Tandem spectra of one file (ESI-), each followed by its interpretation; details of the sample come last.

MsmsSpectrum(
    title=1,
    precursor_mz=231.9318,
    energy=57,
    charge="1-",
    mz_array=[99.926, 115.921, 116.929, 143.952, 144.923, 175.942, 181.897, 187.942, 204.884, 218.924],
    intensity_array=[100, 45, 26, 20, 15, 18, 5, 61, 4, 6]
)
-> Likely inorganic or metal-containing ion. Elutes at 366 s.

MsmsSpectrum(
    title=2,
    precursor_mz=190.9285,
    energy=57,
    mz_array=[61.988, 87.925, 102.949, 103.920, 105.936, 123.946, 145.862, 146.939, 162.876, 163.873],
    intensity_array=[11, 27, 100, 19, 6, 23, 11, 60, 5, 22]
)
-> Likely inorganic or metal-containing ion. Elutes at 366 s.

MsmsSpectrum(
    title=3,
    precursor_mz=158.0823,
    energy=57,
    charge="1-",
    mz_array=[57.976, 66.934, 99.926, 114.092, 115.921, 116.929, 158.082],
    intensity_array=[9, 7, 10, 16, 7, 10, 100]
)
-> Ion C7H12NO3-, likely [M-H]- of C7H13NO3; structure open. Elutes at 364 s.

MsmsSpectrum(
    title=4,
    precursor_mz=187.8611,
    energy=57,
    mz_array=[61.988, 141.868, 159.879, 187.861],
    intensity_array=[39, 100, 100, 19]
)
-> Likely inorganic or metal-containing ion. Elutes at 365 s.

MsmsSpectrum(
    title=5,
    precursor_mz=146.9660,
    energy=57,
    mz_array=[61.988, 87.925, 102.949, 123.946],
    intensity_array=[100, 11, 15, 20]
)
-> Likely inorganic or metal-containing ion. This scan alone may not settle the call. Elutes at 364 s.

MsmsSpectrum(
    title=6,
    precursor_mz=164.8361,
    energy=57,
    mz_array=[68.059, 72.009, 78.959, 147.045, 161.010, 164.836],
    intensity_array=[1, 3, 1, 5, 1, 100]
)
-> Likely inorganic or metal-containing ion. This scan alone may not settle the call. Elutes at 367 s.

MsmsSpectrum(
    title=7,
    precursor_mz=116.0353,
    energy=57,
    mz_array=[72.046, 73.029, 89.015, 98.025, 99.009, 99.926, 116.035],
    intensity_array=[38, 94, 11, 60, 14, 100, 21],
    annotation=["C3H6NO- loss of CO2", "C3H5O2- loss of HNCO", "", "C4H4NO2- loss of H2O", "C4H3O3- loss of NH3", "", "precursor"]
)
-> The ion is C4H6NO3-. Elutes at 366 s.

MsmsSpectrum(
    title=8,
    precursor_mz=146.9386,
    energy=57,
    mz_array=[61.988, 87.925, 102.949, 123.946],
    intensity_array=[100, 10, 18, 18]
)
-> Likely inorganic or metal-containing ion. The spectrum may be mixed. Elutes at 365 s.

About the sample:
Species named by the depositors: Eggerthella lenta
MS platform: Thermo Q Exactive HF hybrid Orbitrap
Sample: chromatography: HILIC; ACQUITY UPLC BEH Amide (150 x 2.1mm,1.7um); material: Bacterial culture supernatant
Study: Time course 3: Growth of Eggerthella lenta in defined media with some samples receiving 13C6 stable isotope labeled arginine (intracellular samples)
